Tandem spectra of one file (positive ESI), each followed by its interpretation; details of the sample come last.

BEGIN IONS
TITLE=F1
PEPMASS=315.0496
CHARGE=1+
153.0181 23
198.8700 30
255.0280 22
259.0593 39
269.0439 86 C15H9O5+ (CH2O2 lost)
283.0235 31
284.0318 30
285.0387 70 C15H9O6+ (CH2O lost)
286.0474 247
287.0549 999 C15H11O6+ (CO lost)
288.0578 109
297.0395 43 C16H9O6+ (H2O lost)
300.0263 42
END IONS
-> Tentatively Wedelolactone, COc1cc(O)c2c(c1)oc(=O)c1c3cc(O)c(O)cc3oc21 or a related isomer (C16H10O7, [M+H]+). Class: Isoflavonoids.
Chance of each structure for C16H10O7 [M+H]+: Wedelolactone, COc1cc(O)c2c(c1)oc(=O)c1c3cc(O)c(O)cc3oc21: 35%; none of these: 65%

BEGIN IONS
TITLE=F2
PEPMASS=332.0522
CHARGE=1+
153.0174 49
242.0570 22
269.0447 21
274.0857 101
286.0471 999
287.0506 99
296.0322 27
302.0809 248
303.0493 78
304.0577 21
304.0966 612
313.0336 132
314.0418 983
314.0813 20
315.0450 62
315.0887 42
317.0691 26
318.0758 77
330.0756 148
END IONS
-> Mass differences fit H2O to 314.0418, CH2O2 to 286.0471.

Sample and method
Mass spectrometer: LTQ Orbitrap
Extract: 75% methanol with 0.1% formic acid
Material: polyphenol standard compound
Run type: standard
Data set: MSn study of polyphenol standards
